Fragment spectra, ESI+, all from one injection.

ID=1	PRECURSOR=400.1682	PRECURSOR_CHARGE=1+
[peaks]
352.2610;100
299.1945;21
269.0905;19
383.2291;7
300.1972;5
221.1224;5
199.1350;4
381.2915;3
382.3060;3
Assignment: The ion is C21H26N3O3S+. This scan alone may not settle the call. It comes off at 3.0 min.

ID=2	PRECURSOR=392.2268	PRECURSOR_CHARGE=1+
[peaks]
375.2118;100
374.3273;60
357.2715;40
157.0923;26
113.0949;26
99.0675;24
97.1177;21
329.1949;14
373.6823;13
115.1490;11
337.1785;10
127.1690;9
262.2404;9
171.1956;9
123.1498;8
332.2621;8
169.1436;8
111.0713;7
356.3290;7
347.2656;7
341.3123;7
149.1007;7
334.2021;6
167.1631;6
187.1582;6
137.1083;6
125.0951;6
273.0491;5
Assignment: Tentative composition C19H30N5O4+. This scan alone may not settle the call. It comes off at 2.9 min.

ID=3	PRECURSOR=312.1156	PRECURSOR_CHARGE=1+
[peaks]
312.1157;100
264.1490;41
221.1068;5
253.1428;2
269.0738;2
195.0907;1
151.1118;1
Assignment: [M+H]+ of C17H17N3OS, probably 6-piperazin-1-ylbenzo[b][1,4]benzothiazepine 11-oxide, O=S1c2ccccc2N=C(N2CCNCC2)c2ccccc21. Likely class: Benzothiazepines. (p = 0.74). It comes off at 2.9 min.
Fragment ions: 221.1068 = C15H13N2+ loss of C2H5NOS | 264.1490 = C17H18N3+ loss of OS | 312.1157 = C17H18N3OS+ (precursor)
Chance of each structure for C17H17N3OS [M+H]+: 6-piperazin-1-ylbenzo[b][1,4]benzothiazepine 11-oxide, O=S1c2ccccc2N=C(N2CCNCC2)c2ccccc21 (0.74) | none of these (0.26)

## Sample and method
Acquired on: LTQ Velos ETD
Run type: pooled QC
Method: LC-MS/MS lipidomics, positive mode
Study: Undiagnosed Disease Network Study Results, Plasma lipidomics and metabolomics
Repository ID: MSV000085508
